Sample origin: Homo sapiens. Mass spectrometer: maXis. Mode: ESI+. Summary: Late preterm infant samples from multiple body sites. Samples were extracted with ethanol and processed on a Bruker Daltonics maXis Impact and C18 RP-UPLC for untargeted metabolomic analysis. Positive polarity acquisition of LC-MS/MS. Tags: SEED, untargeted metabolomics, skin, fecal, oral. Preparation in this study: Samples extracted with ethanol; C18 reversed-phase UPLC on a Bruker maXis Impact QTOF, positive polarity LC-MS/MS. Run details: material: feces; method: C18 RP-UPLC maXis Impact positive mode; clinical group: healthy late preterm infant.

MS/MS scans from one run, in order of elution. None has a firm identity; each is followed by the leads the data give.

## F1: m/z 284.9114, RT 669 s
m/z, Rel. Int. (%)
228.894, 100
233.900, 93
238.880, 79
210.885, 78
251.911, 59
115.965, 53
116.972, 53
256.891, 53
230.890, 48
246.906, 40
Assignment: Likely inorganic or metal-containing ion. Estimated probability 0.80.

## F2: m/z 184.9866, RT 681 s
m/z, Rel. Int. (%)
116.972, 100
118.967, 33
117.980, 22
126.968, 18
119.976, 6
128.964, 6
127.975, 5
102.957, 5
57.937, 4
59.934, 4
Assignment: Likely inorganic or metal-containing ion. Estimated probability 0.80.

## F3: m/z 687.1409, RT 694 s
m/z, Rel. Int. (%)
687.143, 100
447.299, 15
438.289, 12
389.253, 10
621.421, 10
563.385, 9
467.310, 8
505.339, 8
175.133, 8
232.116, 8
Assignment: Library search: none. Formula: undetermined.

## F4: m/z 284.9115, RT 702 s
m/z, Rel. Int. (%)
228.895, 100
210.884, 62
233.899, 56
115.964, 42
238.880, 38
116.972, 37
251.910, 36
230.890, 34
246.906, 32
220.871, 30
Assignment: Likely inorganic or metal-containing ion. Estimated probability 0.80.

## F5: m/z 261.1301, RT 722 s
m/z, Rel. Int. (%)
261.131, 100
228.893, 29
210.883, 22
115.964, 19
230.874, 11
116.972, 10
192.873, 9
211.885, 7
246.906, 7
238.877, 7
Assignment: Likely inorganic or metal-containing ion. Estimated probability 0.80.

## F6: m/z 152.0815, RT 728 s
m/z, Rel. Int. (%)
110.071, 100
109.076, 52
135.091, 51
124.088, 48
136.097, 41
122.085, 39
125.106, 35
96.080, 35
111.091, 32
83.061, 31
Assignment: Ion formula C7H10N3O+; adduct and structure open. This scan alone may not settle the call.

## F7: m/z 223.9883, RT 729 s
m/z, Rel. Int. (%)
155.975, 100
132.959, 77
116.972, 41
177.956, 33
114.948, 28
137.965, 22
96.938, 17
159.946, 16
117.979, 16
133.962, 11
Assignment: Likely inorganic or metal-containing ion. Estimated probability 0.80.

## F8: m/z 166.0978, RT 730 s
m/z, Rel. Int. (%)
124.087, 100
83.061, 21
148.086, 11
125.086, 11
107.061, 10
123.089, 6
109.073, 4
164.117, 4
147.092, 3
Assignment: Fragments: 148.086 C8H10N3+, 83.061 C4H7N2+. C8H12N3O+; most likely C8H11N3O as [M+H]+. No structure assigned.

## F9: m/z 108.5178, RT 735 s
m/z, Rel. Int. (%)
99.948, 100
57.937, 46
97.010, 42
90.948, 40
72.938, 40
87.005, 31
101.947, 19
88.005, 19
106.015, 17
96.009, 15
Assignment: Likely inorganic or metal-containing ion. This scan alone may not settle the call. Estimated probability 0.78.

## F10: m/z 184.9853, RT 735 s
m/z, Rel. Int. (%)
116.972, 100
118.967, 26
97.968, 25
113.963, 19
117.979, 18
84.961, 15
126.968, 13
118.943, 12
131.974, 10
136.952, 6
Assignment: Likely inorganic or metal-containing ion. Estimated probability 0.80.

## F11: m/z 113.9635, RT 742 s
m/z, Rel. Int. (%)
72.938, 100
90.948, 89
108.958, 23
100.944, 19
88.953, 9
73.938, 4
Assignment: Likely inorganic or metal-containing ion. Estimated probability 0.80.

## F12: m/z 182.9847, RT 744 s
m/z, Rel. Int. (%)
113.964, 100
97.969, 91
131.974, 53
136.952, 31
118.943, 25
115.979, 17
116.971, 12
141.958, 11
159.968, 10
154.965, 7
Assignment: Likely inorganic or metal-containing ion. Estimated probability 0.80.
